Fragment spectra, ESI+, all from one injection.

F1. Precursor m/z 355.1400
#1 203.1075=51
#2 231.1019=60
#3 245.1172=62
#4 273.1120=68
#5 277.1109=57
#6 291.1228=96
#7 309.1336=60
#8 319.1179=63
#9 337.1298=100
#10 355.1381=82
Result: Main product ions: 319.1179 C17H19O6+, 291.1228 C16H19O5+, 273.1120 C16H17O4+. C17H23O8+; most likely C17H22O8 as [M+H]+. No structure assigned. (p = 0.93). Eluted at 273 s.

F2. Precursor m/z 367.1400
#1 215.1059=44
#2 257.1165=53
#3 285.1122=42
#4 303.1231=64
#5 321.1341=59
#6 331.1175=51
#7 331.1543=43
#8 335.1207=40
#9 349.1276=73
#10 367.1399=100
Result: C18H23O8+; most likely C18H22O8 as [M+H]+. No structure assigned. (p = 0.86). Eluted at 279 s.

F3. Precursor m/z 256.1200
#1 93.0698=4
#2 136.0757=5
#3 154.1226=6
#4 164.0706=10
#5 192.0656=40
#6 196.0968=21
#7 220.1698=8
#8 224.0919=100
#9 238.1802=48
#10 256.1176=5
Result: Fragments: 224.0919 C11H14NO4+, 192.0656 C10H10NO3+. Ion formula probably C12H18NO5+. (p = 0.74). Eluted at 280 s.

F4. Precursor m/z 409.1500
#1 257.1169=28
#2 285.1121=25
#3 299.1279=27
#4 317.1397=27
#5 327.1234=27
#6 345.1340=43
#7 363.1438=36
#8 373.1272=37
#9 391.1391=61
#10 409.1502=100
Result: [M+H]+ of C20H24O9; a weak lead is Eurycomanone, C=C1C(O)C2(O)OCC34C(CC5C(C)=CC(=O)C(O)C5(C)C23)OC(=O)C(O)C14O or something close to it. (p = 0.56). Eluted at 281 s.
Chance of each structure for C20H24O9 [M+H]+: Eurycomanone, C=C1C(O)C2(O)OCC34C(CC5C(C)=CC(=O)C(O)C5(C)C23)OC(=O)C(O)C14O (0.16); CC1C(=O)OC2C(O)C34C5CC(C(C)(C)C)C36CC(=O)OC6OC4(C(=O)O5)C12O (0.07); CC1=CC(=O)C(O)C2(C)C1CC1OC(=O)C(O)C3(O)C(C)C4(O)C(=O)OCC13C42 (0.04); something else (0.73)

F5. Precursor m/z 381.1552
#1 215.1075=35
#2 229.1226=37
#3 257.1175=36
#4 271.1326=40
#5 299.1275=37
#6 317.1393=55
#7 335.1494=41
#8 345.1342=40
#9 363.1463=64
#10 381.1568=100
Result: C19H25O8+; most likely C19H24O8 as [M+H]+. No structure assigned. A better scan would help confirm this. (p = 0.78). Eluted at 281 s.

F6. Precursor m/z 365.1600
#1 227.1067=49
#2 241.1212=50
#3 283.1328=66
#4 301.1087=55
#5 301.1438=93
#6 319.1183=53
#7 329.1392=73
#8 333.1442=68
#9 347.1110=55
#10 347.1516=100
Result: Main product ions: 329.1392 C19H21O5+, 301.1438 C18H21O4+. C19H25O7+; most likely C19H24O7 as [M+H]+. No structure assigned. (p = 0.95). Eluted at 282 s.

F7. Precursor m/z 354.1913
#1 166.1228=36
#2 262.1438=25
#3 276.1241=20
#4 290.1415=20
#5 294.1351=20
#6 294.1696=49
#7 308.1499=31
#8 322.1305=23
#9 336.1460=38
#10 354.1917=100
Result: Peaks explained: 308.1499 C16H22NO5+, 294.1696 C16H24NO4+, 262.1438 C15H20NO3+, 166.1228 C10H16NO+. Ion formula probably C18H28NO6+. (p = 0.76). Eluted at 285 s.

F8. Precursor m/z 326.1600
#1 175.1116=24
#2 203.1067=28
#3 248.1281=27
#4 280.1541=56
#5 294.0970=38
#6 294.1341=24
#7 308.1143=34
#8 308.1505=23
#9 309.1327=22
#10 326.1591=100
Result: Main product ions: 308.1505 C16H22NO5+, 294.1341 C15H20NO5+, 280.1541 C15H22NO4+, 248.1281 C14H18NO3+, 203.1067 C13H15O2+, 175.1116 C12H15O+. C16H24NO6+; most likely C16H23NO6 as [M+H]+. No structure assigned. (p = 0.90). Eluted at 285 s.

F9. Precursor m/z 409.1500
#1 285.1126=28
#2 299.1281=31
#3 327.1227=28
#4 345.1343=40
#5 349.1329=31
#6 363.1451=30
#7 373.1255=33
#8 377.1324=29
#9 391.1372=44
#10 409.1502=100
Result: Fragments: 345.1343 C19H21O6+, 299.1281 C18H19O4+. Ion formula probably C20H25O9+. (p = 0.86). Eluted at 287 s.

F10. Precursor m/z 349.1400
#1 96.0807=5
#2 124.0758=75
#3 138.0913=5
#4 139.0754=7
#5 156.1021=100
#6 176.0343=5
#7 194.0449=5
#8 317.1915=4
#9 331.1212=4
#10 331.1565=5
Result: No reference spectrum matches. Ranked ion formulas (unconfirmed): C17H21N2O6+, score 0.19. Small ions: 156.1021 C8H14NO2+, 138.0913 C8H12NO+, 124.0758 C7H10NO+. Eluted at 287 s.

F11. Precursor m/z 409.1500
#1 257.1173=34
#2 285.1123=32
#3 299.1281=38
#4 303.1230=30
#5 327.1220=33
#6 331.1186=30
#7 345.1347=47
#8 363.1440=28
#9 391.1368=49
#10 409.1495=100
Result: Fragment formulas: 345.1347 C19H21O6+, 299.1281 C18H19O4+. C20H25O9+; most likely C20H24O9 as [M+H]+. No structure assigned. (p = 0.90). Eluted at 293 s.

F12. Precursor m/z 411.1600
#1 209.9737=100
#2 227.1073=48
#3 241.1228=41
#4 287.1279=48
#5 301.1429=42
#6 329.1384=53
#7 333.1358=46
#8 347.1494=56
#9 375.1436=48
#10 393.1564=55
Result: Probably not a sample metabolite as such: calcium adduct ion, CaC15H33NO7S+. (p = 0.59). Eluted at 298 s.

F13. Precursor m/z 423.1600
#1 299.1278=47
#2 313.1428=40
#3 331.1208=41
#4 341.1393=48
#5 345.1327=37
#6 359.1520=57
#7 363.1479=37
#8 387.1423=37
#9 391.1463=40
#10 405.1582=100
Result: Probably not a sample metabolite as such: calcium adduct ion, CaC16H33NO7S+. A better scan would help confirm this. (p = 0.80). Eluted at 298 s.

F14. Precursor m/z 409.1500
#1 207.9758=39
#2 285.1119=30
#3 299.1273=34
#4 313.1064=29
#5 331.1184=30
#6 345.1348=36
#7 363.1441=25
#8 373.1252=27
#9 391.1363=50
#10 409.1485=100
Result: Peaks explained: 331.1184 C18H19O6+, 313.1064 C18H17O5+, 299.1273 C18H19O4+, 285.1119 C17H17O4+. Composition C20H25O9+; not identified further. (p = 0.99). Eluted at 299 s.

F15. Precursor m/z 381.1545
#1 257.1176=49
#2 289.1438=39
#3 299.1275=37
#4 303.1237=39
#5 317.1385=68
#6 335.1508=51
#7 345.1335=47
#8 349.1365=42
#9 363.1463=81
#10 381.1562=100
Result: Peaks explained: 345.1335 C19H21O6+, 317.1385 C18H21O5+, 303.1237 C17H19O5+, 257.1176 C16H17O3+. C19H25O8+; most likely C19H24O8 as [M+H]+. No structure assigned. (p = 0.91). Eluted at 302 s.

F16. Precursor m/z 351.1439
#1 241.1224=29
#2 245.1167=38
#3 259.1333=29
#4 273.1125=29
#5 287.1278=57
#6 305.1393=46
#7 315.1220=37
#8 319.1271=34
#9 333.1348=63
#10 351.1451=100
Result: Assigned ions: 305.1393 C17H21O5+, 287.1278 C17H19O4+, 245.1167 C15H17O3+. C18H23O7+; most likely C18H22O7 as [M+H]+. No structure assigned. (p = 0.87). Eluted at 303 s.

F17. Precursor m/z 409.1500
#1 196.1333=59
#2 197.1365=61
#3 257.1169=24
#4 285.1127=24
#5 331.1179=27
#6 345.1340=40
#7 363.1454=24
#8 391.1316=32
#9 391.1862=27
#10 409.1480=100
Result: Peaks explained: 345.1340 C19H21O6+, 331.1179 C18H19O6+. C20H25O9+; most likely C20H24O9 as [M+H]+. No structure assigned. (p = 0.72). Eluted at 305 s.
Chance of each structure for C20H24O9 [M+H]+: Eurycomanone, C=C1C(O)C2(O)OCC34C(CC5C(C)=CC(=O)C(O)C5(C)C23)OC(=O)C(O)C14O (0.15); CC1C(=O)OC2C(O)C34C5CC(C(C)(C)C)C36CC(=O)OC6OC4(C(=O)O5)C12O (0.04); COC(=O)C(C)C1OC(=O)C=C2C1C(O)C1OC(=O)C3(C)C(O)C4OC4C2(C)C13 (in silico) (0.03); something else (0.78)

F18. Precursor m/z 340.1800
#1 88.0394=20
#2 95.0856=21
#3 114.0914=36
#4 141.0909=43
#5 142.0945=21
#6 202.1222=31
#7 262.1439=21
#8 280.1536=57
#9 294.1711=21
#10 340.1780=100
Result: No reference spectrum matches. No formula scored well. Small ions: 141.0909 C8H13O2+, 114.0914 C6H12NO+, 95.0856 C7H11+. Eluted at 305 s.

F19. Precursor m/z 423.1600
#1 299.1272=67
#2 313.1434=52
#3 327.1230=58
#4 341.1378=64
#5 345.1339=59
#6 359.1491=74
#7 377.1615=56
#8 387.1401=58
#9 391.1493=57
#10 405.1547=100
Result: Probably not a sample metabolite as such: calcium adduct ion, CaC16H33NO7S+. A better scan would help confirm this. (p = 0.80). Eluted at 306 s.

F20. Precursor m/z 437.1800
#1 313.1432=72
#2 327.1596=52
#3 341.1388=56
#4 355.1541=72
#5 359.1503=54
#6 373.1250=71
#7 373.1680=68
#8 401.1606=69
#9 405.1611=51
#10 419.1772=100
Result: Peaks explained: 401.1606 C22H25O7+, 355.1541 C21H23O5+, 313.1432 C19H21O4+. C22H29O9+; most likely C22H28O9 as [M+H]+. No structure assigned. (p = 0.86). Eluted at 310 s.

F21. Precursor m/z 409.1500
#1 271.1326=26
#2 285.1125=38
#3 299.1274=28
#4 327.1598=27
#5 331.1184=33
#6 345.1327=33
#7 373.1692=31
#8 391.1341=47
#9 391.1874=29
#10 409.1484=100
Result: C20H25O9+; most likely C20H24O9 as [M+H]+. No structure assigned. (p = 0.89). Eluted at 311 s.

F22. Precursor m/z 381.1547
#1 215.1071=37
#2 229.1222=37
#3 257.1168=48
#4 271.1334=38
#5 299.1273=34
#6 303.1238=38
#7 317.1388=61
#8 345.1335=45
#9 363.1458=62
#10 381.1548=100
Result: Main product ions: 317.1388 C18H21O5+, 257.1168 C16H17O3+. C19H25O8+; most likely C19H24O8 as [M+H]+. No structure assigned. (p = 0.90). Eluted at 313 s.

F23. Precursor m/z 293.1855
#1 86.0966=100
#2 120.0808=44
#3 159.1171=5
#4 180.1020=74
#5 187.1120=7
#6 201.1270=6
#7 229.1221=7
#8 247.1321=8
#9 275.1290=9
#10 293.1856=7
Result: [M+H]+ of C16H24N2O3; a weak lead is COC(=O)C(Cc1ccccc1)NC(=O)C(N)CC(C)C or something close to it. (p = 0.52). Eluted at 314 s.
Chance of each structure for C16H24N2O3 [M+H]+: COC(=O)C(Cc1ccccc1)NC(=O)C(N)CC(C)C (0.39); something else (0.61)

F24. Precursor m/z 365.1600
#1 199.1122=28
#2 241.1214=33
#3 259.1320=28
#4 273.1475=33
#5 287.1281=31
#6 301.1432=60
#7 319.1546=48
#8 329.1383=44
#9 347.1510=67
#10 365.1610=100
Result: Fragments: 319.1546 C18H23O5+, 301.1432 C18H21O4+. C19H25O7+; most likely C19H24O7 as [M+H]+. No structure assigned. (p = 0.89). Eluted at 317 s.

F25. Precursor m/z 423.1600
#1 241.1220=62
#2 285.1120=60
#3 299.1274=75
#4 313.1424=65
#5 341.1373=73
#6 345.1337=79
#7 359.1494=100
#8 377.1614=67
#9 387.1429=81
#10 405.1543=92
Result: Probably not a sample metabolite as such: calcium adduct ion, CaC16H33NO7S+. (p = 0.82). Eluted at 318 s.

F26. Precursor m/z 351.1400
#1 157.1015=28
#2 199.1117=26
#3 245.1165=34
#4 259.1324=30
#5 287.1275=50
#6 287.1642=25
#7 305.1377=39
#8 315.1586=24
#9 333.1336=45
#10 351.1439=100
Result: Probably not a sample metabolite as such: calcium adduct ion, CaC18H28O2Cl+. (p = 0.57). Eluted at 322 s.

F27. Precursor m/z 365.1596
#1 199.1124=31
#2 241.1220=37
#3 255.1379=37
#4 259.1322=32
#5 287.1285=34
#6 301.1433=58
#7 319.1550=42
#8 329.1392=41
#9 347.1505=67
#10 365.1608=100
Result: Assigned ions: 329.1392 C19H21O5+, 319.1550 C18H23O5+, 301.1433 C18H21O4+, 255.1379 C17H19O2+. C19H25O7+; most likely C19H24O7 as [M+H]+. No structure assigned. (p = 0.90). Eluted at 323 s.

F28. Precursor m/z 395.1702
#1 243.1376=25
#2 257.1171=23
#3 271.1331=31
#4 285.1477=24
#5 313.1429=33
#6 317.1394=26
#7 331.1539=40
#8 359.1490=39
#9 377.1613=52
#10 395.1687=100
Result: Fragments: 359.1490 C20H23O6+, 331.1539 C19H23O5+, 313.1429 C19H21O4+. C20H27O8+; most likely C20H26O8 as [M+H]+. No structure assigned. (p = 0.95). Eluted at 324 s.

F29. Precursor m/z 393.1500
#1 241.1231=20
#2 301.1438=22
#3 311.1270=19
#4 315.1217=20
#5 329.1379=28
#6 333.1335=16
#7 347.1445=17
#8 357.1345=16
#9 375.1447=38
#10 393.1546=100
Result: Probably not a sample metabolite as such: calcium adduct ion, CaC15H31NO6S+. (p = 0.52). Eluted at 324 s.

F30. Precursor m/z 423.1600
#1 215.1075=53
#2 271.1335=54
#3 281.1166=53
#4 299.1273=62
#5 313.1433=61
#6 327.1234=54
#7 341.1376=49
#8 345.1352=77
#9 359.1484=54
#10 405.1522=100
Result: Probably not a sample metabolite as such: calcium adduct ion, CaC16H33NO7S+. (p = 0.82). Eluted at 324 s.

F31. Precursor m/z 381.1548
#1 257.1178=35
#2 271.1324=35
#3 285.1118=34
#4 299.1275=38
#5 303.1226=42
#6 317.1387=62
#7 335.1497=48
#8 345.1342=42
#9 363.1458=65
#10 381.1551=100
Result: Fragments: 345.1342 C19H21O6+, 335.1497 C18H23O6+, 317.1387 C18H21O5+, 303.1226 C17H19O5+, 299.1275 C18H19O4+, 271.1324 C17H19O3+. C19H25O8+; most likely C19H24O8 as [M+H]+. No structure assigned. (p = 0.91). Eluted at 325 s.

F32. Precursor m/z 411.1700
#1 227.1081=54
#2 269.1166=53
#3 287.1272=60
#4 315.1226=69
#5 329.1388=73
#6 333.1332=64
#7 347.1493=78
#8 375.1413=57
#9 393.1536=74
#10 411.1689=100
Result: Probably not a sample metabolite as such: calcium adduct ion, CaC16H34NO6Cl+. (p = 0.74). Eluted at 327 s.

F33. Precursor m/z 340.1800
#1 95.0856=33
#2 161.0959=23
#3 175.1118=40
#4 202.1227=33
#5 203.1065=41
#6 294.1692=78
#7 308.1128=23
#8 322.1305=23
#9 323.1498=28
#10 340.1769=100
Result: Probably not a sample metabolite as such: calcium adduct ion, CaC16H30NO4+. (p = 0.54). Eluted at 327 s.

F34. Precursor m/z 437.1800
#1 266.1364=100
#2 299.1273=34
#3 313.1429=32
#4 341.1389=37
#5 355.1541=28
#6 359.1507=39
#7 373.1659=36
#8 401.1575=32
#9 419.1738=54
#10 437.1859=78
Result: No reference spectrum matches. No formula scored well. Eluted at 328 s.

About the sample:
Source given for the study: environmental samples
Mass spectrometer: Q Exactive
Method: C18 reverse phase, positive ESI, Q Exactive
Latitude and longitude as deposited: 34.85 N, 121.57 W
Extract: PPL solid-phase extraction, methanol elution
Material: seawater dissolved organic matter
Project: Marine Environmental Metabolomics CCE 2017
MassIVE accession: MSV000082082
